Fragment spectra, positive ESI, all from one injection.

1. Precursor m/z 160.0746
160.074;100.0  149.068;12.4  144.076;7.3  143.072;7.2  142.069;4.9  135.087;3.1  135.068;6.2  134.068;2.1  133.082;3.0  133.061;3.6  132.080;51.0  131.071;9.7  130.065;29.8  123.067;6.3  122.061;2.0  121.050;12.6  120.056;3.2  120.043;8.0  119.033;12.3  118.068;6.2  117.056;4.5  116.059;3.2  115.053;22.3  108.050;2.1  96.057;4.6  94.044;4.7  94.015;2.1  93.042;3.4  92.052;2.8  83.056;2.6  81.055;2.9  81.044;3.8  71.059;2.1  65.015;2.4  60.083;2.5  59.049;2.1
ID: C10H10NO+; most likely C10H9NO as [M+H]+. No structure assigned. It comes off at 0.5 min.
Peak assignments: 115.053 C9H7+ (loss of CH3NO); 120.043 C7H6NO+ (loss of C3H4); 122.061 C7H8NO+ (loss of C3H2); 130.065 C9H8N+ (loss of CH2O); 132.080 C9H10N+ (loss of CO); 160.074 precursor
Candidates for C10H9NO [M+H]+, with the chance of each: Indole-3-acetaldehyde, O=CCc1c[nH]c2ccccc12: 0.16; something else: 0.84

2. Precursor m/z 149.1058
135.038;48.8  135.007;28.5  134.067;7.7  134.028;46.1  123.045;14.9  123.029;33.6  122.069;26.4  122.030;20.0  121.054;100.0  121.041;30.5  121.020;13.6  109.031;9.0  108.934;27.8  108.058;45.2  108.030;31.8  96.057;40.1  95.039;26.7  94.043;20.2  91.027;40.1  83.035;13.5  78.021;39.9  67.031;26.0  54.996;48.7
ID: Ion formula probably C9H13N2+. This scan alone may not settle the call. It comes off at 0.8 min.

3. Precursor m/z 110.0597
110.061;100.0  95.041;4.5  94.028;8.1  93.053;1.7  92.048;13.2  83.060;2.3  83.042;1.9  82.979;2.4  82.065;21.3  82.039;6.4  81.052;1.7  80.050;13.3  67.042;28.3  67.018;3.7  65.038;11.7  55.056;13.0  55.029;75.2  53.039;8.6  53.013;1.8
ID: C6H8NO+; most likely C6H7NO as [M+H]+. No structure assigned. Class: Pyridines and derivatives. It comes off at 0.5 min.
Peak assignments: 53.039 C4H5+ (loss of C2H3NO); 55.056 C4H7+ (loss of C2HNO); 65.038 C5H5+ (loss of CH3NO); 67.018 C4H3O+ (loss of C2H5N); 80.050 C5H6N+ (loss of CH2O); 82.065 C5H8N+ (loss of CO); 92.048 C6H6N+ (loss of H2O); 94.028 C5H4NO+ (loss of CH4); 110.061 precursor
Candidates for C6H7NO [M+H]+, with the chance of each: 6-Methyl-3-hydroxypyridine, Cc1ccc(O)cn1: 0.35; 3-Hydroxy-2-methylpyridine, Cc1ncccc1O: 0.05; something else: 0.60

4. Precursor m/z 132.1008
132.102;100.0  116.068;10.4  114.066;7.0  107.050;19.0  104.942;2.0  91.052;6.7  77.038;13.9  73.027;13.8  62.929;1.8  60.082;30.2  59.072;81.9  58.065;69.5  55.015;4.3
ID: The ion is C6H14NO2+. This scan alone may not settle the call. It comes off at 0.2 min.
Peak assignments: 58.065 C3H8N+ (loss of C3H6O2); 73.027 C3H5O2+ (loss of C3H9N); 132.102 precursor
Candidates, with the chance of each: Beta-alanine betaine, C[N+](C)(C)CCC(=O)[O-] as [M+H]+: 0.30; (2-hydroxy-3-oxopropyl)-trimethylazanium, C[N+](C)(C)CC(O)C=O as [M]+: 0.03; something else: 0.67

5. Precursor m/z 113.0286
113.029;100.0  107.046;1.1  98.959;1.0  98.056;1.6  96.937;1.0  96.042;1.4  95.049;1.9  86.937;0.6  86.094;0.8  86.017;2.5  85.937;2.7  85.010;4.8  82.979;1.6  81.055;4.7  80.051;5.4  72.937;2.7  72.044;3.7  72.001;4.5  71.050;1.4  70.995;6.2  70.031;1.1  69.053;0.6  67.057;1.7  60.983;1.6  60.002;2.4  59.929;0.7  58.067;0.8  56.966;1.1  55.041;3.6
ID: Losses from the precursor: HCN to 86.017, C4H8 to 56.966. No confident formula. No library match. It comes off at 0.6 min.

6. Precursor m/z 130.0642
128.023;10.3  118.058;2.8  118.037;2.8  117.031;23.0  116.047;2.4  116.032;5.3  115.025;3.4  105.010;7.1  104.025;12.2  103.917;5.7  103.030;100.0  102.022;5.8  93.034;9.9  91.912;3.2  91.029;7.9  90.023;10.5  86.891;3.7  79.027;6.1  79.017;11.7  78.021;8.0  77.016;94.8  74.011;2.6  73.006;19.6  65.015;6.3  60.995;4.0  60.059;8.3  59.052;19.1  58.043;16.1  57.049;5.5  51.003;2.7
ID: The ion is C9H8N+. This scan alone may not settle the call. It comes off at 0.9 min.

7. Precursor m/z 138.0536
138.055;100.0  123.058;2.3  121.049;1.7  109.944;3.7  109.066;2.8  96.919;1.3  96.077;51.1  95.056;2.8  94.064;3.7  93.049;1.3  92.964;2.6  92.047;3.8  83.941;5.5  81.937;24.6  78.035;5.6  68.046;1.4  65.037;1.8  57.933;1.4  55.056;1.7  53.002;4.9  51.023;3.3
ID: The ion is C7H8NO2+. This scan alone may not settle the call. It comes off at 0.3 min.

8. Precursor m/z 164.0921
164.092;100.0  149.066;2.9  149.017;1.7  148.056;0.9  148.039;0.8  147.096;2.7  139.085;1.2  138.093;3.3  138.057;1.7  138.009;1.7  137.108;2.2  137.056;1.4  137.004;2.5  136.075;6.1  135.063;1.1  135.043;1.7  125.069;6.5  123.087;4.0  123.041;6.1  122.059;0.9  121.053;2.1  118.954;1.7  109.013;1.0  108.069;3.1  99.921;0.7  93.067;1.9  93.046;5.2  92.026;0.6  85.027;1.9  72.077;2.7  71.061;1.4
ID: The ion is C7H10N5+. This scan alone may not settle the call. It comes off at 0.6 min.

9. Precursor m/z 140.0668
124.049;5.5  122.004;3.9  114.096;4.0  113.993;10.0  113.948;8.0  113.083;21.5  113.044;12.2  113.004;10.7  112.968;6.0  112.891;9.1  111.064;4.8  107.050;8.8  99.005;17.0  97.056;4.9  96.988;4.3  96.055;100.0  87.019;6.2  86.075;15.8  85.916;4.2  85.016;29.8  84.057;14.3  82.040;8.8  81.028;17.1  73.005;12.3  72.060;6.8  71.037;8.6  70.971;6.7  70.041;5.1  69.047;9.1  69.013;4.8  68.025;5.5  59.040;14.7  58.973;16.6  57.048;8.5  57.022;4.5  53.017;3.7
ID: Ion formula probably C5H11NNaO2+. This scan alone may not settle the call. It comes off at 0.7 min.

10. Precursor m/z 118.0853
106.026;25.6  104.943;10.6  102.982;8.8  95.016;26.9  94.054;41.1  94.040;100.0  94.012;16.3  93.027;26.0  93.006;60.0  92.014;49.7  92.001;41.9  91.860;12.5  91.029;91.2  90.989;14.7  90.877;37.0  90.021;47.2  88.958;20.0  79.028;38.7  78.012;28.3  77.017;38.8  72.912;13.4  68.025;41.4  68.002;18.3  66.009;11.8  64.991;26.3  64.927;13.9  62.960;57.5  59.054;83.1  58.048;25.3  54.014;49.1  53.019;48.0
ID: Ion formula probably C5H12NO2+. It comes off at 0.7 min.

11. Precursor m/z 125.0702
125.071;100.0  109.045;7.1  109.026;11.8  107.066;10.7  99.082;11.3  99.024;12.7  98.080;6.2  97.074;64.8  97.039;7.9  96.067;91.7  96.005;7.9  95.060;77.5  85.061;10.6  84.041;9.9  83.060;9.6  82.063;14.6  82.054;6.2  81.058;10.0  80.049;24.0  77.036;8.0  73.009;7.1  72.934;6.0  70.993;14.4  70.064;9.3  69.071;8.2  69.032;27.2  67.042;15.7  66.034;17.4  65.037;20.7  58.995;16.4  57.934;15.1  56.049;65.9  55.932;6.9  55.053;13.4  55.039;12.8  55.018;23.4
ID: C6H9N2O+; most likely C6H8N2O as [M+H]+. No structure assigned. It comes off at 0.6 min.
Peak assignments: 55.018 C3H3O+ (loss of C3H6N2); 55.053 C4H7+ (loss of C2H2N2O); 56.049 C3H6N+ (loss of C3H3NO); 65.037 C5H5+ (loss of CH4N2O); 66.034 C4H4N+ (loss of C2H5NO); 69.032 C4H5O+ (loss of C2H4N2); 69.071 C5H9+ (loss of CN2O); 70.064 C4H8N+ (loss of C2HNO); 80.049 C5H6N+ (loss of CH3NO); 82.063 C5H8N+ (loss of HNCO); 83.060 C4H7N2+ (loss of C2H2O); 95.060 C5H7N2+ (loss of CH2O); 97.039 C4H5N2O+ (loss of C2H4); 97.074 C5H9N2+ (loss of CO); 125.071 precursor
Candidates for C6H8N2O [M+H]+, with the chance of each: Cn1cnc(CC=O)c1: 0.15; something else: 0.85

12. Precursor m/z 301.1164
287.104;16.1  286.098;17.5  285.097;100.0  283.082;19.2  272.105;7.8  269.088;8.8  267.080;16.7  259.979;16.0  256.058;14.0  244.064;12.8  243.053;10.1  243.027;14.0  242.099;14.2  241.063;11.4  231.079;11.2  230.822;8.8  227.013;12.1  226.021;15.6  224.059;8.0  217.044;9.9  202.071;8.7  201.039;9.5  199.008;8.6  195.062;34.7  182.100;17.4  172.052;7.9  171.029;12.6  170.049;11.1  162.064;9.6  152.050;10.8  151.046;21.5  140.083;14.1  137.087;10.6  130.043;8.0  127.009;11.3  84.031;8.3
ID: Ion formula probably C16H17N2O4+. This scan alone may not settle the call. It comes off at 0.9 min.

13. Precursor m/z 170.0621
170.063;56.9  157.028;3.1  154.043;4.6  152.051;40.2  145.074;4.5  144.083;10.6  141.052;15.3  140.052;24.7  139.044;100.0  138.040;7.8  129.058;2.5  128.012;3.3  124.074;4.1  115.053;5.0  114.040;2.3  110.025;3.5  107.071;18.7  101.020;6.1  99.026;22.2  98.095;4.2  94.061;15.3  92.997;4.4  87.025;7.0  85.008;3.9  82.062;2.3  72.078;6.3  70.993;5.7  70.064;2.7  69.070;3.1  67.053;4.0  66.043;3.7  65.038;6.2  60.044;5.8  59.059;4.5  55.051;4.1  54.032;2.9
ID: C8H12NOS+; most likely C8H11NOS as [M+H]+. No structure assigned. It comes off at 0.7 min.
Peak assignments: 60.044 C2H6NO+; 65.038 C5H5+; 87.025 C4H7S+ (loss of C4H5NO); 98.095 C6H12N+ (loss of C2OS); 99.026 C5H7S+ (loss of C3H5NO); 124.074 C7H10NO+ (loss of CH2S); 140.052 C7H10NS+ (loss of CH2O); 152.051 C8H10NS+ (loss of H2O); 170.063 precursor

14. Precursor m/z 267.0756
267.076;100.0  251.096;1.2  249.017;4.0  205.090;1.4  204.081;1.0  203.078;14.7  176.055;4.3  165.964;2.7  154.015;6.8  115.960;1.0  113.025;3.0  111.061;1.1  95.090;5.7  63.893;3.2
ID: Ion formula probably C10H16N2NaO3S+. This scan alone may not settle the call. It comes off at 0.4 min.
Peak assignments: 203.078 C9H12N2NaO2+ (loss of CH4OS); 267.076 precursor
Candidates for C10H16N2O3S [M+Na]+, with the chance of each: Cyclo(L-Pro-OMet), C[S+]([O-])CCC1NC(=O)C2CCCN2C1=O: 0.26; something else: 0.74

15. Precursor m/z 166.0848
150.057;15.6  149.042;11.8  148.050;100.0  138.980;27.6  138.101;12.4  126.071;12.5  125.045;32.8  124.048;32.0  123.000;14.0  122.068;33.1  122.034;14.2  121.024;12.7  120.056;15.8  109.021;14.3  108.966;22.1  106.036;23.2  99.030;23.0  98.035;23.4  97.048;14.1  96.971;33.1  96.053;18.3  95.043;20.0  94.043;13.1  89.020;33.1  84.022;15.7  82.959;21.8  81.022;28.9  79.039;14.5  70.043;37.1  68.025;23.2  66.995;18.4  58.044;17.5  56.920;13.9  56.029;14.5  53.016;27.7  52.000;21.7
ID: Ion formula probably C9H12NO2+. This scan alone may not settle the call. Much of the strong signal is not assigned to this ion. It comes off at 0.8 min.

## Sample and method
Organism: Antarctic bacteria
Instrument: Agilent QTOF
Study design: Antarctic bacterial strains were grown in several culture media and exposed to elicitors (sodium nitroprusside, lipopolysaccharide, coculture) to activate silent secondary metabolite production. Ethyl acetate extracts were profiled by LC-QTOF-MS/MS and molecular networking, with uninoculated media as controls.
Treatment: untreated control
Medium: R2YE
Data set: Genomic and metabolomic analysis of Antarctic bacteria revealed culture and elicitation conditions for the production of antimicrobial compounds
